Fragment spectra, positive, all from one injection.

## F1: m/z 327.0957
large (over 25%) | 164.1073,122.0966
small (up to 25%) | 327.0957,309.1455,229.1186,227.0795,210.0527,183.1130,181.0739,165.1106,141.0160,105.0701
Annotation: [M+Na]+ of C15H16N2O5, probably 2-(3-carboxypropanoylamino)-3-indol-3-ylpropanoic acid, O=C(O)CCC(=O)NC(Cc1c[nH]c2ccccc12)C(=O)O. This ion alone may not settle the call. Observed at 3.0 min.
Peak assignments: 327.0957 = C15H16N2NaO5+ (precursor) | 227.0795 = C11H12N2NaO2+ | 181.0739 = C10H10N2Na+ | 164.1073 = C10H14NO+ | 122.0966 = C8H12N+ | 105.0701 = C8H9+

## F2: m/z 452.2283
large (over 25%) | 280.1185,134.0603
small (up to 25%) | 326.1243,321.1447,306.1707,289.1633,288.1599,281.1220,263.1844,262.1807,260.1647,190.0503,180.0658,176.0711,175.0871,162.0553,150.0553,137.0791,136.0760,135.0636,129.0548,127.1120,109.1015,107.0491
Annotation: Formula candidates: C23H34NO8+ 0.83. Top candidate: [M+NH4]+ of C23H30O8. Under C23H34NO8+: fragment formulas: 288.1599 C17H22NO3+, 280.1185 C14H18NO5+, 262.1807 C16H24NO2+, 180.0658 C9H10NO3+, 162.0553 C9H8NO2+. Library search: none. Observed at 4.3 min.

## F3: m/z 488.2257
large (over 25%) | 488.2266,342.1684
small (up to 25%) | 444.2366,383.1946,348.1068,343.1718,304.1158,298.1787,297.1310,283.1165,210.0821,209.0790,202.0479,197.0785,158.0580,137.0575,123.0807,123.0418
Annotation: Ion C24H35NNaO8+, likely [M+Na]+ of C24H35NO8; structure open. This ion alone may not settle the call. Observed at 4.8 min.
Peak assignments: 488.2266 = C24H35NNaO8+ (precursor) | 342.1684 = C18H25NNaO4+ | 209.0790 = C9H14NaO4+

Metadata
Sample origin: Streptomyces sp.
Mass spectrometer: Q Exactive
This injection: method: C18 reversed phase, positive mode DDA, Q Exactive; material: culture extract; time: 14 days; extract: methanol; medium: ISP-2 agar
Dataset: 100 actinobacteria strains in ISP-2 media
